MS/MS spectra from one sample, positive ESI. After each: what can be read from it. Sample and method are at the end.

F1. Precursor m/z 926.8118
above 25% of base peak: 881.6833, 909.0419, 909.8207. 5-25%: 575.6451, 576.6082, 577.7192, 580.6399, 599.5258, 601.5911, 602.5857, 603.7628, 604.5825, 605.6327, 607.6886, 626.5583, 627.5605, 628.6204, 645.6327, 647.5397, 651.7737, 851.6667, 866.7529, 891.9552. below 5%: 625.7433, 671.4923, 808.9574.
Ion formula probably C59H108NO6+. tR 69.5 min.

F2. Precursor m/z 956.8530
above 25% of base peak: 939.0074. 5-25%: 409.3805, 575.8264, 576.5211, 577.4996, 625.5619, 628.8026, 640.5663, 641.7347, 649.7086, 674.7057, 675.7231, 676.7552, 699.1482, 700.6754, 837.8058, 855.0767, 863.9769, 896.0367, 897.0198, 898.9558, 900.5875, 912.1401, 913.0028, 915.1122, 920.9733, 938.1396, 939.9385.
Ion formula probably C61H112NO6+. What was isolated is the M+2 isotope of that ion. tR 69.5 min.

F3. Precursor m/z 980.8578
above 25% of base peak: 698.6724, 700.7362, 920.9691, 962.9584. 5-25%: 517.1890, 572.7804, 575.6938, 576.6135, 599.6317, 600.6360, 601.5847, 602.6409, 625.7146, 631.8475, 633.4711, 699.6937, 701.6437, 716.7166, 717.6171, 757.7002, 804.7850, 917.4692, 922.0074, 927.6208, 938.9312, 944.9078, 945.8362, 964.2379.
Ion formula probably C63H114NO6+. This scan alone may not settle the call. tR 69.6 min.

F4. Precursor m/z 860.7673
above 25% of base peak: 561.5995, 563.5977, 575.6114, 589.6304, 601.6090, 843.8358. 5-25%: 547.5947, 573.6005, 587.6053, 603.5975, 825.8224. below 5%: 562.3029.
Ion formula probably C54H102NO6+. tR 69.7 min.

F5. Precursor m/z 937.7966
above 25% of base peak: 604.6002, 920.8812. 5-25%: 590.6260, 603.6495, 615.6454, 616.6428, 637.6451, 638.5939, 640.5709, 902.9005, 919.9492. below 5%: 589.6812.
Ion formula probably C59H105N2O6+. Another ion of the same compound would help confirm this. Some main peaks are unassigned, so the spectrum may be mixed. tR 69.8 min.

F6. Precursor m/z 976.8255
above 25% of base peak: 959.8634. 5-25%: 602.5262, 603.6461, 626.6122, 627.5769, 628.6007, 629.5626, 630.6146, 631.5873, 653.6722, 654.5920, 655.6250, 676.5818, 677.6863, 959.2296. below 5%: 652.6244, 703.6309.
Ion formula probably C63H110NO6+. This scan alone may not settle the call. Some main peaks are unassigned, so the spectrum may be mixed. tR 69.8 min.

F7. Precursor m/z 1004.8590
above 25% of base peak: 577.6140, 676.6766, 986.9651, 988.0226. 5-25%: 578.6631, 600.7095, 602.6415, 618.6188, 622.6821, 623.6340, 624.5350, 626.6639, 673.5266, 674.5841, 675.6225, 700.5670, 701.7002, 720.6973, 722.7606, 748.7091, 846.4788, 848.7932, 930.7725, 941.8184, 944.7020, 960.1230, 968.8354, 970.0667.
Ion formula probably C65H114NO6+. tR 69.8 min.

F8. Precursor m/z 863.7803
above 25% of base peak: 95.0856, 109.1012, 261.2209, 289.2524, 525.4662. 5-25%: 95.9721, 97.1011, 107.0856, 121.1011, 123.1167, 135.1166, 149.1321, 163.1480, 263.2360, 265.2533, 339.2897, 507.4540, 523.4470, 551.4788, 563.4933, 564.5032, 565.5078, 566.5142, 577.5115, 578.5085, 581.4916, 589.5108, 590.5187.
Small ions: 163.1480 C12H19+, 149.1321 C11H17+, 135.1166 C10H15+, 123.1167 C9H15+, 121.1011 C9H13+, 109.1012 C8H13+, 107.0856 C8H11+, 97.1011 C7H13+, 95.0856 C7H11+. No formula scored well. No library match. tR 69.9 min.

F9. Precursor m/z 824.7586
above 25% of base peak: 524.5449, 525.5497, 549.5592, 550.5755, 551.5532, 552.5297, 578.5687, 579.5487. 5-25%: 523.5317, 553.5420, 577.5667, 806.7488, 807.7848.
Ion formula probably C51H100NO6+. What was isolated is the M+2 isotope of that ion. tR 69.9 min.

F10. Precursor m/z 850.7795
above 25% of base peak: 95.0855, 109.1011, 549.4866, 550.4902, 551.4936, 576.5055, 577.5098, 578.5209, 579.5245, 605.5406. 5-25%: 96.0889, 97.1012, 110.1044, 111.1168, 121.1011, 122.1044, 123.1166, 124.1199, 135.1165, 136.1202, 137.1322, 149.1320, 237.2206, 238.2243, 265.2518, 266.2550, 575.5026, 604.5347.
Small ions: 149.1320 C11H17+, 137.1322 C10H17+, 135.1165 C10H15+, 123.1166 C9H15+, 121.1011 C9H13+, 111.1168 C8H15+, 109.1011 C8H13+, 97.1012 C7H13+, 95.0855 C7H11+. No formula scored well. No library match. tR 69.9 min.

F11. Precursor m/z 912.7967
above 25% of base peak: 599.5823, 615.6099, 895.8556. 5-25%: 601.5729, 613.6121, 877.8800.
Ion formula probably C58H106NO6+. Some main peaks are unassigned, so the spectrum may be mixed. tR 69.9 min.

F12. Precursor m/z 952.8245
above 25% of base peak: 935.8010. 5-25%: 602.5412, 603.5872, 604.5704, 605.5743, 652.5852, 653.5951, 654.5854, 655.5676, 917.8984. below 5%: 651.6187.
Ion formula probably C61H108NO6+. What was isolated is the M+2 isotope of that ion. tR 70.0 min.

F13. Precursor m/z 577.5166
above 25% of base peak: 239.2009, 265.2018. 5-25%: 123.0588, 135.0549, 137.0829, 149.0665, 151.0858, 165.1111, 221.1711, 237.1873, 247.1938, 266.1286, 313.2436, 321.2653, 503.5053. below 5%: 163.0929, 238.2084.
Composition C37H69O4+; not identified further. This scan alone may not settle the call. tR 70.0 min.

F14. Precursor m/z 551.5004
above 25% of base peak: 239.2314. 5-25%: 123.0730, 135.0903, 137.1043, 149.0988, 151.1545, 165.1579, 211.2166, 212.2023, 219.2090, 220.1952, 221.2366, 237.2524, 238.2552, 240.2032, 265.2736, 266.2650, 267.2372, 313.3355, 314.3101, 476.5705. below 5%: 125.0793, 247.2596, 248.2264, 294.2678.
Composition C35H67O4+; not identified further. This scan alone may not settle the call. tR 70.1 min.

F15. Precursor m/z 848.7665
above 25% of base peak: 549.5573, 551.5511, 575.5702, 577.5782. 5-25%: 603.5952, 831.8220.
Ion formula probably C53H102NO6+. tR 70.1 min.

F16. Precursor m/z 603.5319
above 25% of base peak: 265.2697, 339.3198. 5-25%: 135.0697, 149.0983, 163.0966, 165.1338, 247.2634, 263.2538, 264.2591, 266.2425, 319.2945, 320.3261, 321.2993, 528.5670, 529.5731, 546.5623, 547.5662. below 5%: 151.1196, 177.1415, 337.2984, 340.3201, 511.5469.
Composition C39H71O4+; not identified further. This scan alone may not settle the call. Some main peaks are unassigned, so the spectrum may be mixed. tR 70.2 min.

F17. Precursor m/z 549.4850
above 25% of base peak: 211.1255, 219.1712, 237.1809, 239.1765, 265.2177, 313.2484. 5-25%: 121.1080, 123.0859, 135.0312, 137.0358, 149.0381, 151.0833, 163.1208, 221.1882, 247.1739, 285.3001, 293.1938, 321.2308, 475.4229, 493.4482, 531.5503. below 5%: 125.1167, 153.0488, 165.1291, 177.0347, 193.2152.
Composition C35H65O4+; not identified further. This scan alone may not settle the call. tR 70.2 min.

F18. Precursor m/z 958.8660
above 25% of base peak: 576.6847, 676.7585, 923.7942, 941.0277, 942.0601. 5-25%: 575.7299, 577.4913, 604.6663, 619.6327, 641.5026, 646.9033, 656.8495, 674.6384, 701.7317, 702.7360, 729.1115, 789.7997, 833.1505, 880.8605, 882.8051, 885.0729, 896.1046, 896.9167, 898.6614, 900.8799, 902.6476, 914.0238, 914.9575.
Ion formula probably C61H114NO6+. What was isolated is the M+2 isotope of that ion. tR 70.2 min.

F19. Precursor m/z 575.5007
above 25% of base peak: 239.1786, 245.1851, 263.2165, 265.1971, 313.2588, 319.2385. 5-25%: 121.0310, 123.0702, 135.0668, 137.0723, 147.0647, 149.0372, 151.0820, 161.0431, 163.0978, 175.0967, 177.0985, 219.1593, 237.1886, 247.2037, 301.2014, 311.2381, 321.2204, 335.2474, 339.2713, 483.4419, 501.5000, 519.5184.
Composition C37H67O4+; not identified further. This scan alone may not settle the call. tR 70.2 min.

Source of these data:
Source: Mus musculus
Mass spectrometer: LTQ Orbitrap Velos Pro
Time: 1 days
Material: lung
Method: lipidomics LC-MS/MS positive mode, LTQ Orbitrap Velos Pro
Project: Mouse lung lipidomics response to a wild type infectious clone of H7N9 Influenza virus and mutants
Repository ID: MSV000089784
